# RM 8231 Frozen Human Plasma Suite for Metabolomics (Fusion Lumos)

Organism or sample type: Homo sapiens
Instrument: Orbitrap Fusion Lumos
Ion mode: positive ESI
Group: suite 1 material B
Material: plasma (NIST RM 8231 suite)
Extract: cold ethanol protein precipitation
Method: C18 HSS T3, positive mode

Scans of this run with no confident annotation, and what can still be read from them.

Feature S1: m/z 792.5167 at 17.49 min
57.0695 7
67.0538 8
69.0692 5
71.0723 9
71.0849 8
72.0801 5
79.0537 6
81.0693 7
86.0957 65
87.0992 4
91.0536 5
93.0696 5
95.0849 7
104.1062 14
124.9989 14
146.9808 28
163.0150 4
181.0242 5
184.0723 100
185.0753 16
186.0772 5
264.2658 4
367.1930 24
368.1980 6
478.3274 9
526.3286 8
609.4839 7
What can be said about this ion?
Small ions: 104.1062 C5H14NO+, 95.0849 C7H11+, 93.0696 C7H9+, 86.0957 C5H12N+, 81.0693 C6H9+, 79.0537 C6H7+, 72.0801 C4H10N+, 71.0849 C5H11+, 69.0692 C5H9+, 67.0538 C5H7+, 57.0695 C4H9+.

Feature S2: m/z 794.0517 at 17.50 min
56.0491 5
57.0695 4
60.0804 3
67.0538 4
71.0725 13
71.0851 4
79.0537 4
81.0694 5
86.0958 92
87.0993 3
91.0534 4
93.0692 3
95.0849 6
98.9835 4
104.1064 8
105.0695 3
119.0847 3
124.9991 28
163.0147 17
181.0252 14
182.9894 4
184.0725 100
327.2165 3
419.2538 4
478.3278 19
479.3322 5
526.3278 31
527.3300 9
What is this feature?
Small ions: 104.1064 C5H14NO+, 95.0849 C7H11+, 86.0958 C5H12N+, 56.0491 C3H6N+.

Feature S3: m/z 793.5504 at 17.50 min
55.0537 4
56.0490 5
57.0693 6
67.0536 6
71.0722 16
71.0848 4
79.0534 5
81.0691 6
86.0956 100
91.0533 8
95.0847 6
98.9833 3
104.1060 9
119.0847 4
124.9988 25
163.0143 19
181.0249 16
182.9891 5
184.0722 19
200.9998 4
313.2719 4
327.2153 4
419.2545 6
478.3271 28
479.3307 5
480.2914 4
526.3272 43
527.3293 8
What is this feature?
Small ions: 104.1060 C5H14NO+, 95.0847 C7H11+, 91.0533 C7H7+, 86.0956 C5H12N+, 81.0691 C6H9+, 67.0536 C5H7+, 57.0693 C4H9+.
